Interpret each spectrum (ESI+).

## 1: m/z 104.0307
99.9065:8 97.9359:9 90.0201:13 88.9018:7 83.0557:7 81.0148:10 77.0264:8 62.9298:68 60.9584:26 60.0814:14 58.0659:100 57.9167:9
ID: Formula: undetermined. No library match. The spectrum may be mixed. Elutes at 12.4 min. Collision energy 35.

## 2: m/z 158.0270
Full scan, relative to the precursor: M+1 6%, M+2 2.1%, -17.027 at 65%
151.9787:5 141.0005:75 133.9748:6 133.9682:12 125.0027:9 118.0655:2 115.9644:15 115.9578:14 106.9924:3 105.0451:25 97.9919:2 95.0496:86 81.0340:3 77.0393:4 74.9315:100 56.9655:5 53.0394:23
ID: Ion formula C6H8NO2S+; adduct and structure open. Class: Benzene and substituted derivatives. Elutes at 12.8 min. Collision energy 35.
Peak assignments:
  m/z 53.0394 C4H5+
  m/z 77.0393 C6H5+ (H3NO2S lost)
  m/z 95.0496 C6H7O+ (HNOS lost)
  m/z 141.0005 C6H5O2S+ (NH3 lost)

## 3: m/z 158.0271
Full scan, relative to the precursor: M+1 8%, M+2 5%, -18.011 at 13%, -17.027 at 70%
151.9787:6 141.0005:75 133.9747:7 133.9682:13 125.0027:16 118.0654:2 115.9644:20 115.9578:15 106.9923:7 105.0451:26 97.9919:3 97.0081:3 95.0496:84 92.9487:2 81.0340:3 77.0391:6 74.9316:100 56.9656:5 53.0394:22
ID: Ion formula C6H8NO2S+; adduct and structure open. Some main peaks are unassigned, so the spectrum may be mixed. Elutes at 12.1 min. Collision energy 35.

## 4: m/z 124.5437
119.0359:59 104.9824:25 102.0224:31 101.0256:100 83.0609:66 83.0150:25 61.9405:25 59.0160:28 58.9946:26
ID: Formula: undetermined. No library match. The spectrum may be mixed. Elutes at 12.7 min. Collision energy 35.

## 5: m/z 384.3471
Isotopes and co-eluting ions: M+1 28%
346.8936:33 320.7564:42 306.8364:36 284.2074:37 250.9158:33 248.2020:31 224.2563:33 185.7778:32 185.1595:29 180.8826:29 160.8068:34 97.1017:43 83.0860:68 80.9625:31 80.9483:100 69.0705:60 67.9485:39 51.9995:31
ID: Tentative composition C23H46NO3+. Some main peaks are unassigned, so the spectrum may be mixed. Elutes at 12.7 min. Collision energy 35.

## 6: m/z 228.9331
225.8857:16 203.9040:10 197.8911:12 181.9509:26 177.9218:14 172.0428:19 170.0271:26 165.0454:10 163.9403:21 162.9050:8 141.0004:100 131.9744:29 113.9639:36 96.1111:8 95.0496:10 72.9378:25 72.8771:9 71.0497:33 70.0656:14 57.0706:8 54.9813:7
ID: Neutral losses: CH5N to 197.8911. Formula: undetermined. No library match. Elutes at 11.9 min. Collision energy 35.

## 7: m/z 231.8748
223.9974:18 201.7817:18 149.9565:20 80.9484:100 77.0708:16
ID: Likely inorganic or metal-containing ion. Elutes at 13.2 min. Collision energy 35.

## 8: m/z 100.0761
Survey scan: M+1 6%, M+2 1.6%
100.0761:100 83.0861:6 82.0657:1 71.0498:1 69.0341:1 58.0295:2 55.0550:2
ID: Tentative composition C5H10NO+. Elutes at 12.8 min. Collision energy 35.

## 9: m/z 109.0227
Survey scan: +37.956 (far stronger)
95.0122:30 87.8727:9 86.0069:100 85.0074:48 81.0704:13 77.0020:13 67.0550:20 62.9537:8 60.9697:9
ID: Formula: undetermined. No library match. Elutes at 12.8 min. Collision energy 35.

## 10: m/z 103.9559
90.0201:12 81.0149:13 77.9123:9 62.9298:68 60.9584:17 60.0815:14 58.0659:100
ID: Formula: undetermined. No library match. The spectrum may be mixed. Elutes at 13.5 min. Collision energy 35.

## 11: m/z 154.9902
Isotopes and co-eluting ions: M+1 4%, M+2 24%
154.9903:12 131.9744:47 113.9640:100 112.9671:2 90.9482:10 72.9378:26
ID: Likely inorganic or metal-containing ion. Elutes at 13.6 min. Collision energy 35.

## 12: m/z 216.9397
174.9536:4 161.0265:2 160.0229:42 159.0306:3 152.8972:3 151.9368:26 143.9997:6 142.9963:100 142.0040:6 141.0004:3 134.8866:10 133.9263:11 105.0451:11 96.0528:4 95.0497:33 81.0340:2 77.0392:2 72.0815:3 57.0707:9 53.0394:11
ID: Formula: undetermined. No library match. Elutes at 12.9 min. Collision energy 35.

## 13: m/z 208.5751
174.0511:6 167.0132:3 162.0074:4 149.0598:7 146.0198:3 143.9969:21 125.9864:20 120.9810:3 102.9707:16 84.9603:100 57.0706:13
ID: Likely inorganic or metal-containing ion. This scan alone may not settle the call. The spectrum may be mixed. Elutes at 13.5 min. Collision energy 35.

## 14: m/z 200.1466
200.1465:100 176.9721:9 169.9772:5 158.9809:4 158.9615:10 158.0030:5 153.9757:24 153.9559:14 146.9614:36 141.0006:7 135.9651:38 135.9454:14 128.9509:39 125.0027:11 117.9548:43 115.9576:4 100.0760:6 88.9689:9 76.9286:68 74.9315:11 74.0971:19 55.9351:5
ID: Formula: undetermined. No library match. The spectrum may be mixed. Elutes at 11.9 min. Collision energy 35.

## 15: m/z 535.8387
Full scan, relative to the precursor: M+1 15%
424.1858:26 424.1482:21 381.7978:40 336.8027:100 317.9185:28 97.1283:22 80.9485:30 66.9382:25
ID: Likely inorganic or metal-containing ion. Elutes at 11.9 min. Collision energy 35.

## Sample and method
MS platform: Thermo Q Exactive HF hybrid Orbitrap
Run type: pooled QC
Sample: material: Phytoplankton
Project: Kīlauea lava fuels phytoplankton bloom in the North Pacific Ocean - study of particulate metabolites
